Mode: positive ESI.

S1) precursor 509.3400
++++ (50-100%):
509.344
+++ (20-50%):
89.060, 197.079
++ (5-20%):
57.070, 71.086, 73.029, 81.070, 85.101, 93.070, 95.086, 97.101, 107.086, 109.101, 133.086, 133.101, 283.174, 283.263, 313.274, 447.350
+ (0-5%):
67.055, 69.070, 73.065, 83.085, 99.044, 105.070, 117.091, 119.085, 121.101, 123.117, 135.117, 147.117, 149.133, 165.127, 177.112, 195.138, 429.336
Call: By mass alone: 149.133 C11H17+, 147.117 C11H15+, 135.117 C10H15+, 133.101 C10H13+, 123.117 C9H15+, 119.085 C9H11+, 109.101 C8H13+, 107.086 C8H11+, 105.070 C8H9+, 97.101 C7H13+, 95.086 C7H11+, 93.070 C7H9+, 89.060 C4H9O2+, 85.101 C6H13+, 83.085 C6H11+, 81.070 C6H9+, 73.029 C3H5O2+, 71.086 C5H11+, 69.070 C5H9+, 67.055 C5H7+, 57.070 C4H9+. Formula: undetermined. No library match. Eluted at 314 s.

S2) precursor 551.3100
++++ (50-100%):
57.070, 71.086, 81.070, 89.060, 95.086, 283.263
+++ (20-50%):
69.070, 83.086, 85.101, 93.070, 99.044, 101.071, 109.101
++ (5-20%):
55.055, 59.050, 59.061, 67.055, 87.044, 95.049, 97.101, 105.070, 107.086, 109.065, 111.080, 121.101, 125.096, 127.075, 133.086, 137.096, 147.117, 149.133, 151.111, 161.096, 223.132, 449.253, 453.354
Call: By mass alone: 149.133 C11H17+, 147.117 C11H15+, 109.101 C8H13+, 107.086 C8H11+, 105.070 C8H9+, 101.071 C4H9N2O+, 99.044 C5H7O2+, 97.101 C7H13+, 95.086 C7H11+, 93.070 C7H9+, 89.060 C4H9O2+, 87.044 C4H7O2+, 85.101 C6H13+, 83.086 C6H11+, 81.070 C6H9+, 71.086 C5H11+, 69.070 C5H9+, 67.055 C5H7+, 59.061 C2H7N2+, 59.050 C3H7O+, 57.070 C4H9+, 55.055 C4H7+. Formula: undetermined. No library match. Eluted at 314 s.

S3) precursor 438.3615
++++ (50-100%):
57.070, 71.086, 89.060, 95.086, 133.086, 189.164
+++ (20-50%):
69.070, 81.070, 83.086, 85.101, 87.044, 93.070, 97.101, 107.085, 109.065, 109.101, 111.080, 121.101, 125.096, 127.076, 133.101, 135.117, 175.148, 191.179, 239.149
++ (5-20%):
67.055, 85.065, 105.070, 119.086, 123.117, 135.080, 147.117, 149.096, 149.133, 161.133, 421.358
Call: By mass alone: 161.133 C12H17+, 149.133 C11H17+, 149.096 C10H13O+, 147.117 C11H15+, 135.117 C10H15+, 133.101 C10H13+, 127.076 C7H11O2+, 123.117 C9H15+, 119.086 C9H11+, 109.101 C8H13+, 109.065 C7H9O+, 107.085 C8H11+, 105.070 C8H9+, 97.101 C7H13+, 95.086 C7H11+, 93.070 C7H9+, 89.060 C4H9O2+, 87.044 C4H7O2+, 85.101 C6H13+, 83.086 C6H11+, 81.070 C6H9+, 71.086 C5H11+, 69.070 C5H9+, 67.055 C5H7+, 57.070 C4H9+. Formula: undetermined. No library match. Eluted at 314 s.

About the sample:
Source: Homo sapiens
Instrument: Q Exactive
Study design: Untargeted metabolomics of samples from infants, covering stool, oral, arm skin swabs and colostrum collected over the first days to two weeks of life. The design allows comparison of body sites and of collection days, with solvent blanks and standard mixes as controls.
Sample metadata: time: day 1; method: C18 reverse phase, positive ESI, Q Exactive; extract: ethanol-water (9:1); material: arm skin swab
Repository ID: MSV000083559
